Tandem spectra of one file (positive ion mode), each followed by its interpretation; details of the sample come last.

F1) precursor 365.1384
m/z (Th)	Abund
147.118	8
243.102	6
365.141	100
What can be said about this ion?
Likely formula C20H22O5 ([M+Na]+, ion C20H22NaO5+). Class: Benzene and substituted derivatives. A better scan would help confirm this. Confidence 0.83. RT 8.3 min.
Annotated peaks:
- 147.118 C11H15+
Chance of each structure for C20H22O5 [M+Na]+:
- 0.23 Di(propylene glycol) dibenzoate, CC(COCC(C)OC(=O)c1ccccc1)OC(=O)c1ccccc1
- 0.16 2-(2-benzoyloxypropoxy)propyl benzoate, CC(COC(=O)c1ccccc1)OCC(C)OC(=O)c1ccccc1
- 0.12 3-(3-benzoyloxypropoxy)propyl benzoate, O=C(OCCCOCCCOC(=O)c1ccccc1)c1ccccc1
- 0.05 2-(1-benzoyloxypropan-2-yloxy)propyl benzoate, CC(COC(=O)c1ccccc1)OC(C)COC(=O)c1ccccc1
- 0.44 something else

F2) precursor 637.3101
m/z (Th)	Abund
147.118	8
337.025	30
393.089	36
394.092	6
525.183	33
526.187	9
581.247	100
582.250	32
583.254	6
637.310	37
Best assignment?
Neutral losses: C4H8 to 581.247. Tentative formulas, best first: C29H49O15+, score 0.27. RT 8.3 min.

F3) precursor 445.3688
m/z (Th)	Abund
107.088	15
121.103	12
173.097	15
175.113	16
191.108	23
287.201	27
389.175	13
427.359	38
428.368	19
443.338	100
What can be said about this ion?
Likely formula C29H48O3 ([M+H]+, ion C29H49O3+). Class: Steroids and steroid derivatives. Confidence 0.76. RT 8.3 min.
Annotated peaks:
- 107.088 C8H11+
- 121.103 C9H13+
- 173.097 C12H13O+
- 175.113 C12H15O+
- 191.108 C12H15O2+
- 287.201 C19H27O2+
- 427.359 C29H47O2+ loss of H2O

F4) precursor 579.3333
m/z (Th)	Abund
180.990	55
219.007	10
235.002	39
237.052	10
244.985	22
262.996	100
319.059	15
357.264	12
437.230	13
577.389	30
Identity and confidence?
Best ion formula, uncertain: C28H52O10P+. A better scan would help confirm this. Confidence 0.63. RT 8.3 min.
Annotated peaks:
- 180.990 C4H6O6P+
- 244.985 C8H6O7P+
- 357.264 C20H37O5+
- 437.230 C20H38O8P+
Chance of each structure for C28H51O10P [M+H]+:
- 0.10 CCCCOC(=O)CC(C(=O)OCCCC)P(=O)(OCCCC)C(CC(=O)OCCCC)C(=O)OCCCC (in silico)
- 0.90 something else

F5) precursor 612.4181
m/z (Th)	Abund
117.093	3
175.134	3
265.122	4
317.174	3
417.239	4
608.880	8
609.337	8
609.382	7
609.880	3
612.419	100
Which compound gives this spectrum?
Small ions: 117.093 C6H13O2+. RT 8.4 min.

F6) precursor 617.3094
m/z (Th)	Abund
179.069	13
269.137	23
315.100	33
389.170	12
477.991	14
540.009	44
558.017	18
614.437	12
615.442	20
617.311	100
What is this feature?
Not annotated. RT 8.4 min.

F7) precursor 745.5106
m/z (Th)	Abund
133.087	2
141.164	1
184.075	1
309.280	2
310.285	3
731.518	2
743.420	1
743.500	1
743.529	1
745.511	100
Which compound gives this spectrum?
Small ions: 141.164 C10H21+. RT 8.4 min.

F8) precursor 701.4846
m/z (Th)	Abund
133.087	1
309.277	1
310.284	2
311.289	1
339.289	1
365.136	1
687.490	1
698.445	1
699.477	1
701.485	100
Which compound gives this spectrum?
[M+Na]+ of C36H70O11; a weak lead is CCCCCCCCC=CCCCCCCCC(=O)OCCOCCOCCOCCOCCOCCOCCOCCOCCO or something close to it. A better scan would help confirm this. Confidence 0.56. RT 8.5 min.
Annotated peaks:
- 133.087 C6H13O3+
- 701.485 C36H70NaO11+ precursor
Chance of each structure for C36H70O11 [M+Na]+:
- 0.56 CCCCCCCCC=CCCCCCCCC(=O)OCCOCCOCCOCCOCCOCCOCCOCCOCCO
- 0.44 something else

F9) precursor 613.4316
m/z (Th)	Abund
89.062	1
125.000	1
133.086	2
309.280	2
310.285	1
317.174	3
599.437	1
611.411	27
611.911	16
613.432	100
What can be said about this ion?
Best ion formula, uncertain: C32H62NaO9+. Another ion of the same compound would help confirm this. RT 8.5 min.

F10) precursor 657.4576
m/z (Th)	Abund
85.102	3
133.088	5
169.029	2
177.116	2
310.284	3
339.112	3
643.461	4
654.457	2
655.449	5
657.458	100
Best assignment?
Best ion formula, uncertain: C34H66NaO10+. A better scan would help confirm this. RT 8.5 min.

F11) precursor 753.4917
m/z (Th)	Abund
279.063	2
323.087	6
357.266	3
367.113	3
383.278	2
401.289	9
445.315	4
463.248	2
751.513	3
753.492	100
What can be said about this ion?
Tentative formulas, best first: C45H69O9+, score 0.10. RT 8.6 min.

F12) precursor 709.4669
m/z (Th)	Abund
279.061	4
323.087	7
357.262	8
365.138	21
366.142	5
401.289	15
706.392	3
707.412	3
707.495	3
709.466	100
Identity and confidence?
Tentative formulas, best first: C36H70O11P+, score 0.12. RT 8.6 min.

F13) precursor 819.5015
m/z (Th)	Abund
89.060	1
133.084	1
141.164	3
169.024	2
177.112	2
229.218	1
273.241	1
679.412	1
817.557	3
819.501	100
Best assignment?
Small ions: 141.164 C10H21+, 89.060 C4H9O2+. Commonly read as 89.060 (polyethylene glycol unit), though other structures fit. RT 8.6 min.

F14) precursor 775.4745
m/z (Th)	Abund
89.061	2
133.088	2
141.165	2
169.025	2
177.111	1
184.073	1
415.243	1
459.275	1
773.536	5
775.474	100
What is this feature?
Small ions: 141.165 C10H21+, 89.061 C4H9O2+. Commonly read as 89.061 (polyethylene glycol unit), though other structures fit. RT 8.7 min.

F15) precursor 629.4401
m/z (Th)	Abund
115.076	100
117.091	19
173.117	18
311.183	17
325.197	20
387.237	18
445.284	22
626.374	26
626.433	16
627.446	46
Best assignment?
Best ion formula, uncertain: C36H62NaO7+. A better scan would help confirm this. Confidence 0.72. RT 8.7 min.
Annotated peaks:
- 115.076 C6H11O2+
- 117.091 C6H13O2+
- 173.117 C9H17O3+

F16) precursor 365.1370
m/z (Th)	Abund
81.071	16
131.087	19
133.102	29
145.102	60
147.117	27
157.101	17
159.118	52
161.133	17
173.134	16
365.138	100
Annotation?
Best ion formula, uncertain: C22H21O5+. Confidence 0.64. RT 8.7 min.
Annotated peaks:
- 81.071 C6H9+
- 131.087 C10H11+
- 133.102 C10H13+
- 145.102 C11H13+
- 147.117 C11H15+
- 157.101 C12H13+
- 159.118 C12H15+
- 365.138 C22H21O5+ precursor

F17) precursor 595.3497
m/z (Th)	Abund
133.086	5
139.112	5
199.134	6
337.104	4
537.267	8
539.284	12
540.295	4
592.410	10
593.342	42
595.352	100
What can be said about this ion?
Neutral losses: C4H8 to 539.284. RT 8.8 min.

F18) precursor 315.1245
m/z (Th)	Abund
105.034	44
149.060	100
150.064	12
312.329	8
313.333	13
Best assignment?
[M+H]+ of C18H18O5; probably Diethylene glycol dibenzoate, O=C(OCCOCCOC(=O)c1ccccc1)c1ccccc1 or a near isomer. Confidence 0.89. RT 8.9 min.
Annotated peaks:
- 105.034 C7H5O+
- 149.060 C9H9O2+
Chance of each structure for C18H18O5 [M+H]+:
- 0.44 Diethylene glycol dibenzoate, O=C(OCCOCCOC(=O)c1ccccc1)c1ccccc1
- 0.56 something else

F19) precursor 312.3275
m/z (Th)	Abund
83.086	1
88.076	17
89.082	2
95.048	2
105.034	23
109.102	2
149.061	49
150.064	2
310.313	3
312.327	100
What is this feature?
Composition C20H42NO+; not identified further. A better scan would help confirm this. RT 8.9 min.

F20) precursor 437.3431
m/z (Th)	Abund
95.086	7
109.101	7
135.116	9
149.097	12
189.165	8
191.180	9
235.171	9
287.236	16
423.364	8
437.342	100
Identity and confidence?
Likely formula C30H44O2 ([M+H]+, ion C30H45O2+). A better scan would help confirm this. Confidence 0.70. RT 8.9 min.
Annotated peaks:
- 95.086 C7H11+
- 109.101 C8H13+
- 135.116 C10H15+
- 149.097 C10H13O+
- 189.165 C14H21+
- 191.180 C14H23+
- 235.171 C15H23O2+
- 287.236 C20H31O+
- 437.342 C30H45O2+ precursor
Chance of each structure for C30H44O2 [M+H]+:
- 0.10 CC1CCC2(C)CCC3(C)C(=CC(=O)C4C5(C)C=CC(=O)C(C)(C)C5CCC43C)C2C1C (in silico)
- 0.09 CC1(C)CCC2(C)CCC3(C)C(=CC(=O)C4C5(C)C=CC(=O)C(C)(C)C5CCC43C)C2C1 (in silico)
- 0.81 something else

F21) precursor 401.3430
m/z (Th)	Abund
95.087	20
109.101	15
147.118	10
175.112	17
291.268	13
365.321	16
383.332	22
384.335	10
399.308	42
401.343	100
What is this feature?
Likely formula C27H44O2 ([M+H]+, ion C27H45O2+). Class: Steroids and steroid derivatives. A better scan would help confirm this. Confidence 0.78. RT 8.9 min.
Annotated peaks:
- 95.087 C7H11+
- 109.101 C8H13+
- 147.118 C11H15+
- 175.112 C12H15O+
- 291.268 C20H35O+
- 365.321 C27H41+ loss of 2 H2O
- 383.332 C27H43O+ loss of H2O
- 401.343 C27H45O2+ precursor
Chance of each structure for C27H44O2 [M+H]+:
- 0.30 7-Oxocholesterol, CC(C)CCCC(C)C1CCC2C3C(=O)C=C4CC(O)CCC4(C)C3CCC12C
- 0.13 CC(C)CCCC(C)C1CCC2C3CC=C4CC(=O)C(O)CC4(C)C3CCC12C
- 0.05 alfacalcidol, C=C1C(=CC=C2CCCC3(C)C2CCC3C(C)CCCC(C)C)CC(O)CC1O
- 0.03 CC(C)CCCC(C)C1CCC2C3CC(=O)C4=CC(O)CCC4(C)C3CCC12C (in silico)
- 0.49 something else

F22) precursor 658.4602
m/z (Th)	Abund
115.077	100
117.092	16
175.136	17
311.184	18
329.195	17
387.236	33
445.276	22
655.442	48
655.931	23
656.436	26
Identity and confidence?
No annotation. RT 8.9 min.

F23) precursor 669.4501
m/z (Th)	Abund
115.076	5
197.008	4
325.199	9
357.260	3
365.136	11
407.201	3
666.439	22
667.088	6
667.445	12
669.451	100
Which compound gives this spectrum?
Best ion formula, uncertain: C35H67NaO8P+. Another ion of the same compound would help confirm this. RT 8.9 min.

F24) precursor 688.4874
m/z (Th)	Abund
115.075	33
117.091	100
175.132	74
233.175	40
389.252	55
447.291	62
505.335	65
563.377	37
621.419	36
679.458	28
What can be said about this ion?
Tentative formulas, best first: C37H71NO8P+, score 0.09. RT 9.0 min.

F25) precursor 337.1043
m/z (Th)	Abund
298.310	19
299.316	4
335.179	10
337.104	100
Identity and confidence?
Best ion formula, uncertain: C18H18NaO5+. A better scan would help confirm this. RT 9.1 min.

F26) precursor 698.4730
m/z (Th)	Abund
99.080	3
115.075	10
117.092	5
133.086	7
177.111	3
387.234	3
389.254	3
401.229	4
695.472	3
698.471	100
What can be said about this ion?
Best ion formula, uncertain: C38H69NO8P+. A better scan would help confirm this. Confidence 0.80. RT 9.2 min.
Annotated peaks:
- 99.080 C6H11O+
- 115.075 C6H11O2+
- 117.092 C6H13O2+
- 401.229 C17H38O8P+
- 698.471 C38H69NO8P+ precursor

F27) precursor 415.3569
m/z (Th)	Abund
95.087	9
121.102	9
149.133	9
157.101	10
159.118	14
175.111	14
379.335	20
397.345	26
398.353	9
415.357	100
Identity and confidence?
Likely formula C28H46O2 ([M+H]+, ion C28H47O2+). Class: Steroids and steroid derivatives. Confidence 0.81. RT 9.2 min.
Annotated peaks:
- 95.087 C7H11+
- 121.102 C9H13+
- 149.133 C11H17+
- 157.101 C12H13+
- 159.118 C12H15+
- 175.111 C12H15O+
- 379.335 C28H43+ loss of 2 H2O
- 397.345 C28H45O+ loss of H2O
- 415.357 C28H47O2+ precursor
Chance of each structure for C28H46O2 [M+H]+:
- 0.17 CC(C)C(C)CCC(C)C1CCC2C3C(C=O)=C4CC(O)CCC4(C)C3CCC12C
- 0.12 7-Ketocampesterol, CC(C)C(C)CCC(C)C1CCC2C3C(=O)C=C4CC(O)CCC4(C)C3CCC12C
- 0.03 CCC(CCCC1CCC2C3C(=O)C=C4CC(O)CCC4(C)C3CCC12C)C(C)C
- 0.68 something else

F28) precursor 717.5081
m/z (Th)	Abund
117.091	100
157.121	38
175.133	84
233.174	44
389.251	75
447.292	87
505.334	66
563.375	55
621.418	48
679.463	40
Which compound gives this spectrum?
Tentative formulas, best first: C39H74O9P+, score 0.40; C46H69O6+, score 0.23. RT 9.2 min.

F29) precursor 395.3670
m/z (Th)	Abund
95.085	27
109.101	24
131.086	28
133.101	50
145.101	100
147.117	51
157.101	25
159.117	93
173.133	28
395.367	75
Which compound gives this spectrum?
Best ion formula, uncertain: C29H47+. Class: Steroids and steroid derivatives. Confidence 0.88. RT 9.2 min.
Annotated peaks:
- 95.085 C7H11+
- 109.101 C8H13+
- 131.086 C10H11+
- 133.101 C10H13+
- 145.101 C11H13+
- 147.117 C11H15+
- 157.101 C12H13+
- 159.117 C12H15+
- 173.133 C13H17+
- 395.367 C29H47+ precursor
Chance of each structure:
- 0.19 Ikshusterol, CCC(CCC(C)C1CCC2C3C(O)C=C4CC(O)CCC4(C)C3CCC12C)C(C)C as [M+H-2H2O]+
- 0.04 Stigmast-4-ene-3,6-diol, CCC(CCC(C)C1CCC2C3CC(O)C4=CC(O)CCC4(C)C3CCC12C)C(C)C as [M+H-2H2O]+
- 0.04 CCC(CCC(C)C1CCC2C3C=CC4=CC=CCC4(C)C3CCC12C)C(C)C as [M+H]+
- 0.73 something else

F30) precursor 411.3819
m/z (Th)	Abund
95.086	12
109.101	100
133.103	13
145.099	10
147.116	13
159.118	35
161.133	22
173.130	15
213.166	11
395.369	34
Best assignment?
Likely formula C26H50O3 ([M+H]+, ion C26H51O3+). A better scan would help confirm this. Confidence 0.86. RT 9.3 min.
Annotated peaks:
- 95.086 C7H11+
- 109.101 C8H13+
- 133.103 C10H13+
- 147.116 C11H15+
- 159.118 C12H15+
- 161.133 C12H17+

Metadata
Species: Homo sapiens
MS platform: maXis
Preparation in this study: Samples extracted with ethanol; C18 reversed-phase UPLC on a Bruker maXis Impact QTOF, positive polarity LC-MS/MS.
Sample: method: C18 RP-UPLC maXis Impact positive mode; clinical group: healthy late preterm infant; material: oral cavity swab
